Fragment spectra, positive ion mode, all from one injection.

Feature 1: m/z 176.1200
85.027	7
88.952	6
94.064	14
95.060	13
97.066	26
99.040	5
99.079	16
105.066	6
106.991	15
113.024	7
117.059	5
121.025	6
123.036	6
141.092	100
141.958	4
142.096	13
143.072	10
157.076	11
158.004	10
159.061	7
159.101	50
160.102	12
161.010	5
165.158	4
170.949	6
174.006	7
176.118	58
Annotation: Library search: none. Formula: undetermined. Retention time: 1.1 min.

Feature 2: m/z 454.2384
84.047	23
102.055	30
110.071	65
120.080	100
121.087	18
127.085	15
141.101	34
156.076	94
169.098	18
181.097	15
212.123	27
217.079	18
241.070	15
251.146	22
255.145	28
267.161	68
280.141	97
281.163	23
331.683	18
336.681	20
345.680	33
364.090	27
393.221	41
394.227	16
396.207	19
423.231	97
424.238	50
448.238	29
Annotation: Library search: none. Formula: undetermined. Fragments with one fitting formula: 156.076 C6H10N3O2+, 120.080 C8H10N+, 110.071 C5H8N3+, 102.055 C4H8NO2+. Possible markers: 120.080 (phenylalanine immonium), 110.071 (histidine immonium). Retention time: 2.6 min.

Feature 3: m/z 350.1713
87.054	17
105.035	10
105.068	11
116.070	100	C5H10NO2+
117.076	25
120.081	47	C8H10N+
148.056	10
150.060	14
160.111	10	C11H14N+
164.100	11
166.062	14	C7H8N3O2+
186.087	19	C7H12N3O3+
189.074	21
192.050	11
207.113	86	C11H15N2O2+
208.113	16
235.101	21
237.123	14	C12H17N2O3+
241.014	11
245.113	11	C10H17N2O5+
258.103	19
287.108	10
321.092	12
328.095	10
330.179	14
331.119	22
332.107	12
350.176	48
Annotation: Likely formula C17H23N3O5 ([M+H]+, ion C17H24N3O5+). Confidence 0.81. Retention time: 2.1 min.
Possible structures for C17H23N3O5 [M+H]+ (probability): Ser-Phe-Pro, NC(CO)C(=O)NC(Cc1ccccc1)C(=O)N1CCCC1C(=O)O 31% | Phe-Ser-Pro, NC(Cc1ccccc1)C(=O)NC(CO)C(=O)N1CCCC1C(=O)O 11% | Ala-Tyr-Pro, CC(N)C(=O)NC(Cc1ccc(O)cc1)C(=O)N1CCCC1C(=O)O 9% | Tyr-Ala-Pro, CC(NC(=O)C(N)Cc1ccc(O)cc1)C(=O)N1CCCC1C(=O)O 6% | something else 43%

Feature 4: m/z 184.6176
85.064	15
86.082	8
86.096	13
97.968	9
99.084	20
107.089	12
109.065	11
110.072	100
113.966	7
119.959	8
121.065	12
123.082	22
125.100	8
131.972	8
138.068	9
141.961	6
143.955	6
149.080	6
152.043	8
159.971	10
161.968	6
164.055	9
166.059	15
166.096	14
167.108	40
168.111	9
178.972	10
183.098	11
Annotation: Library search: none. Formula: undetermined. Retention time: 1.4 min.

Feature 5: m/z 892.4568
136.078	20
155.081	6	C7H11N2O2+
171.150	12
181.089	6	C13H11N+•
199.141	6
223.123	6	C15H15N2+
235.088	6
248.125	19	C10H14N7O+
249.127	7
256.145	19	C15H18N3O+
261.128	5	C19H17O+
284.139	30	C16H18N3O2+
309.143	7	C15H21N2O5+
311.186	10
385.178	7
418.171	6
495.315	6
513.250	6
529.208	5
531.256	38
532.252	14
577.246	6
600.208	8	C31H30N5O8+
603.204	16	C26H31N6O11+
618.342	6
694.319	17
695.316	6
892.458	100	C44H62N9O11+ precursor
Annotation: Likely formula C44H61N9O11 ([M+H]+, ion C44H62N9O11+). Confidence 0.75. Retention time: 2.9 min.
Possible structures for C44H61N9O11 [M+H]+ (probability): CC(C)C(N)C(=O)NC(C(=O)NC(Cc1ccc(O)cc1)C(=O)N1CCCC1C(=O)NC(Cc1c[nH]c2ccccc12)C(=O)NC(C(=O)NC(CCC(N)=O)C(=O)O)C(C)O)C(C)C 38% | CC(C)C(N)C(=O)NC(C(=O)NC(Cc1ccc(O)cc1)C(=O)N1CCCC1C(=O)NC(Cc1c[nH]c2ccccc12)C(=O)NC(C(=O)NC(CCC(=O)O)C(N)=O)C(C)O)C(C)C (in silico) 5% | something else 57%

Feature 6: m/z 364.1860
84.081	7	C5H10N+
105.038	5
115.077	5
116.071	100	C5H10NO2+
120.081	65	C8H10N+
121.084	11
150.088	5	C4H12N3O3+
164.080	5
176.106	26
185.083	13	C12H11NO+•
203.111	6
207.104	5
217.121	19	C12H15N3O+•
221.129	49	C12H17N2O2+
222.131	10
227.104	5
249.121	65
250.126	10
251.103	5	C12H15N2O4+
265.079	5
270.092	6
273.112	5	C16H17O4+ (C2H9N3O lost)
330.153	5
346.179	9
360.148	6
362.114	5
362.200	6
362.681	5
Annotation: Likely formula C18H25N3O5 ([M+H]+, ion C18H26N3O5+). Class: Carboxylic acids and derivatives. Confidence 0.82. Retention time: 1.9 min.
Possible structures for C18H25N3O5 [M+H]+ (probability): Thr-Phe-Pro, CC(O)C(N)C(=O)NC(Cc1ccccc1)C(=O)N1CCCC1C(=O)O 19% | Phe-Thr-Pro, CC(O)C(NC(=O)C(N)Cc1ccccc1)C(=O)N1CCCC1C(=O)O 14% | NC(CCO)C(=O)NC(Cc1ccccc1)C(=O)N1CCCC1C(=O)O (in silico) 3% | something else 64%

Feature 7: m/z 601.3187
141.100	11
157.096	10	C7H13N2O2+
167.081	10	C8H11N2O2+
185.093	13	C8H13N2O3+
185.168	18
205.079	13
213.160	9	C11H21N2O2+
252.171	5	C13H22N3O2+
255.095	6
255.117	8	C20H15+
256.129	16	C11H18N3O4+
259.077	6	C6H15N2O9+
261.112	8	C15H17O4+
285.166	13
302.135	69	C12H20N3O6+
303.116	5
308.152	5
337.120	6
365.136	8
366.137	9	C12H22N4O9+•
386.166	5	C15H24N5O7+
389.165	18	C15H25N4O8+
414.194	5
437.042	5
451.102	7
527.204	6
599.203	10
601.318	100	C26H45N6O10+ precursor
Annotation: Best ion formula, uncertain: C26H45N6O10+. Confidence 0.57. Retention time: 1.9 min.
Possible structures for C26H44N6O10 [M+H]+ (probability): CC(C)CC(NC(=O)C(N)C(C)C)C(=O)NC(CO)C(=O)N1CCCC1C(=O)NC(C)C(=O)NC(CC(=O)O)C(=O)O 21% | CCC(C)C(N)C(=O)NC(C(=O)NC(CO)C(=O)N1CCCC1C(=O)NCC(=O)NC(CCC(=O)O)C(=O)O)C(C)C (in silico) 4% | something else 75%

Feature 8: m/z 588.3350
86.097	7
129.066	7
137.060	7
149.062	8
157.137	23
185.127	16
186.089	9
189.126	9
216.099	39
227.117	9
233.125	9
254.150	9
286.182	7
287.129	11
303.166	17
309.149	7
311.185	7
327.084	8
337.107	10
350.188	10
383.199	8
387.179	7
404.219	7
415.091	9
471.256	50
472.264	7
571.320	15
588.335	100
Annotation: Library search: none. Formula: undetermined. Fragments with one fitting formula: 137.060 C8H9O2+, 86.097 C5H12N+. Retention time: 2.2 min.

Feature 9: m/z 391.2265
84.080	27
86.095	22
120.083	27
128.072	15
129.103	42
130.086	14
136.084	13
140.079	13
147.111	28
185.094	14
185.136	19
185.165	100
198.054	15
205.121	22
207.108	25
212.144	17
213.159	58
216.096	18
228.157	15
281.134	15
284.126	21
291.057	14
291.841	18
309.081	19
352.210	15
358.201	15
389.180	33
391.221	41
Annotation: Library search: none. Formula: undetermined. Fragments with one fitting formula: 130.086 C6H12NO2+, 84.080 C5H10N+. Possible markers: 84.080 (lysine or pipecolate immonium). Retention time: 1.8 min.

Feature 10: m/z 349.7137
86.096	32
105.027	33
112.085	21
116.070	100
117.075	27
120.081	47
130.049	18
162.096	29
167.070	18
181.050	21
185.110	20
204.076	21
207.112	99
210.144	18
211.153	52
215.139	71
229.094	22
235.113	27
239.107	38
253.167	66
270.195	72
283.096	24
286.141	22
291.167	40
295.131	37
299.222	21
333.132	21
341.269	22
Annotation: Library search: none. Formula: undetermined. Fragments with one fitting formula: 130.049 C5H8NO3+, 120.081 C8H10N+, 86.096 C5H12N+. Possible markers: 120.081 (phenylalanine immonium), 86.096 (leucine or isoleucine immonium). Retention time: 2.4 min.

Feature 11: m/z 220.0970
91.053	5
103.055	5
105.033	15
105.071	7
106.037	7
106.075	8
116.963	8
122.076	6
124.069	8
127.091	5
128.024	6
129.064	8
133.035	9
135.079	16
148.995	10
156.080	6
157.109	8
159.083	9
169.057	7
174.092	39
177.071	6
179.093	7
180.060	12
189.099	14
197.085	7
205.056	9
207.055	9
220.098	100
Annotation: The ion is C12H14NO3+. Retention time: 2.6 min.

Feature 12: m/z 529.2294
119.087	12
120.081	55	C8H10N+
158.041	11
166.086	32	C9H12NO2+
167.082	12	C8H11N2O2+
186.109	12
207.091	15	C14H11N2+
235.107	12	C12H15N2O3+
249.125	45	C16H15N3+•
253.120	63	C15H15N3O+•
267.162	19	C18H21NO+•
277.118	100	C14H17N2O4+
278.110	14
283.154	35
288.092	17	C23H12+•
319.135	15	C24H17N+•
332.135	13	C17H20N2O5+•
336.177	11	C13H26N3O7+
337.175	13	C17H25N2O5+
346.144	19	C22H20NO3+
364.116	11
364.149	59	C17H22N3O6+
511.219	17	C26H31N4O7+ (H2O lost)
512.254	23
526.295	12
527.149	14
527.283	22
529.230	75	C26H33N4O8+ precursor
Annotation: Likely formula C26H32N4O8 ([M+H]+, ion C26H33N4O8+). Confidence 0.79. Retention time: 2.6 min.
Possible structures for C26H32N4O8 [M+H]+ (probability): NC(Cc1ccccc1)C(=O)NC(CCC(=O)O)C(=O)NC(CO)C(=O)NC(Cc1ccccc1)C(=O)O (in silico) 5% | NC(CCC(=O)O)C(=O)NC(Cc1ccccc1)C(=O)NC(CO)C(=O)NC(Cc1ccccc1)C(=O)O (in silico) 5% | something else 90%

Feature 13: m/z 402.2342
122.058	11	C5H6N4+•
127.053	39	C10H7+
144.075	13
144.091	12
155.043	10
158.125	9
160.080	12
165.055	10	C9H9O3+
169.089	10
172.070	83
173.079	10
189.065	9	C10H9N2O2+
211.054	10
225.082	11	C5H13N4O6+
226.116	24
231.171	41	C11H23N2O3+
243.149	27	C15H19N2O+
244.146	18
247.115	10
271.106	12	C12H17NO6+•
271.139	100	C11H19N4O4+
272.145	14
276.132	10
339.204	19	C16H27N4O4+ (CH5NO2 lost)
384.223	22	C17H30N5O5+ (H2O lost)
385.213	11
400.201	15
402.231	38	C17H32N5O6+ precursor
Annotation: Best ion formula, uncertain: C17H32N5O6+. Confidence 0.63. Retention time: 2.0 min.

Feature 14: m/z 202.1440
88.039	100	C3H6NO2+
98.098	10
111.041	4
111.078	5
113.059	14	C6H9O2+ (C4H11NO lost)
122.063	6
132.064	5
132.100	15
144.100	83
146.090	10
153.028	5
156.076	6
156.138	37	C9H18NO+ (CH2O2 lost)
158.120	14
159.123	7
167.069	5
167.098	10
171.055	5
175.055	5
179.047	5
183.042	7
184.134	5
185.027	5
185.070	5
186.096	13
187.097	6
198.007	4
202.142	39	C10H20NO3+ precursor
Annotation: Likely formula C10H19NO3 ([M+H]+, ion C10H20NO3+). Class: Carboxylic acids and derivatives. Confidence 0.80. Retention time: 0.5 min.

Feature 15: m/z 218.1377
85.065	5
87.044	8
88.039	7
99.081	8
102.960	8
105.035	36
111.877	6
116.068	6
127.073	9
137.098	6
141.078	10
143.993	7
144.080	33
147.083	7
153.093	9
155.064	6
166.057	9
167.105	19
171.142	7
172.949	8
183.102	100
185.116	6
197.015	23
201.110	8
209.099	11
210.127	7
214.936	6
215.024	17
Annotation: The ion is C10H20NO4+. This scan alone may not settle the call. Retention time: 1.5 min.

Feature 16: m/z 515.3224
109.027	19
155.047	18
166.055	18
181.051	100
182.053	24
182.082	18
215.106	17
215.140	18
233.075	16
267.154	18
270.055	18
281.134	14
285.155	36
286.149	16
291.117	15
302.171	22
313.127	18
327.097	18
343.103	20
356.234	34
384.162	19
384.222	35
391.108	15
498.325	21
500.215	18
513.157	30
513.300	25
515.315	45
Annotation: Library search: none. Formula: undetermined. Retention time: 2.6 min.

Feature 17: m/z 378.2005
116.071	100	C5H10NO2+
119.049	14	C8H7O+
136.078	33
139.043	14
149.060	8	C9H9O2+
151.169	8
157.084	9
173.044	7	C7H9O5+
181.080	13
183.101	7	C10H15O3+
190.072	8
202.047	11
220.060	7	C11H10NO4+
223.070	8
235.143	85	C13H19N2O2+
236.152	24	C13H20N2O2+•
242.021	9
244.082	9
247.095	8
263.140	50
264.141	25
277.109	9
279.133	30	C14H19N2O4+ (C5H9NO lost)
303.066	8
312.988	9
314.091	11
355.117	10
376.233	14
Annotation: Likely formula C19H27N3O5 ([M+H]+, ion C19H28N3O5+). This scan alone may not settle the call. Confidence 0.73. Retention time: 1.6 min.
Possible structures for C19H27N3O5 [M+H]+ (probability): Val-Tyr-Pro, CC(C)C(N)C(=O)NC(Cc1ccc(O)cc1)C(=O)N1CCCC1C(=O)O 15% | Tyr-Val-Pro, CC(C)C(NC(=O)C(N)Cc1ccc(O)cc1)C(=O)N1CCCC1C(=O)O 10% | something else 75%

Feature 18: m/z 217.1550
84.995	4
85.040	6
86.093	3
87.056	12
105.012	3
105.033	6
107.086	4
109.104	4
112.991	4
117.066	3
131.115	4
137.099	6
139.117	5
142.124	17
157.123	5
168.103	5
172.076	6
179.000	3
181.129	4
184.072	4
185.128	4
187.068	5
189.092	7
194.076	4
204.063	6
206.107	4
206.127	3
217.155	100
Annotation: Best ion formula, uncertain: C10H21N2O3+. This scan alone may not settle the call. Retention time: 2.7 min.

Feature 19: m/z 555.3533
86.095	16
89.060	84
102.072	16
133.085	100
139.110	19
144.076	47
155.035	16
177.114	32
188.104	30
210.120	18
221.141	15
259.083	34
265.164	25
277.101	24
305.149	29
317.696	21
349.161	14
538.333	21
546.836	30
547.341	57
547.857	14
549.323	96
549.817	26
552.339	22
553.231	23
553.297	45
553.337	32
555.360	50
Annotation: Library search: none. Formula: undetermined. Fragments with one fitting formula: 144.076 C5H10N3O2+, 89.060 C4H9O2+. Possible markers: 89.060 (polyethylene glycol unit). Retention time: 3.4 min.

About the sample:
Species: Homo sapiens
Acquired on: maXis
Run details: material: feces
Data set: Danone fermentation study
